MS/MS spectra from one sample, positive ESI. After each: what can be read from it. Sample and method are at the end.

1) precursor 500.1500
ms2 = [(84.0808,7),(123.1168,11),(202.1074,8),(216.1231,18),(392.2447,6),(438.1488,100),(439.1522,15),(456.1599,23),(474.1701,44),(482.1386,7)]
Losses from the precursor: CO2 to 456.1599. Small ions: 123.1168 C9H15+, 84.0808 C5H10N+. Formula: undetermined. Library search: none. tR 3.5 min.

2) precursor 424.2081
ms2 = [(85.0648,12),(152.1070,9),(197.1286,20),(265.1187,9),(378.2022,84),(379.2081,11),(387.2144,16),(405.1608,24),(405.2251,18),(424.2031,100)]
Losses from the precursor: CH2O2 to 378.2022. Candidate ion formulas, none certain: C20H30N3O7+ (72% of fragment height). Top candidate: [M+H]+ of C20H29N3O7. Under C20H30N3O7+: assigned ions: 378.2022 C19H28N3O5+, 265.1187 C13H17N2O4+, 197.1286 C10H17N2O2+, 152.1070 C9H14NO+, 85.0648 C5H9O+. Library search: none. tR 3.6 min.

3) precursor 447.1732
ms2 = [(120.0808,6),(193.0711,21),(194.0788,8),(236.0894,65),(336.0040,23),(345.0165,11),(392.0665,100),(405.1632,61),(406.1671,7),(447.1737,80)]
Losses from the precursor: C2H2O to 405.1632. Small ions: 120.0808 C8H10N+. Formula: undetermined. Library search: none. tR 3.9 min.

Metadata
Organism or sample type: Alternaria
Acquired on: Q Exactive
Time: 3 weeks
Extract: ethyl acetate
Method: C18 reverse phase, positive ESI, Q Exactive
Material: fungal culture extract
Data set: Chemical and Genetic Fungal Diversity
Repository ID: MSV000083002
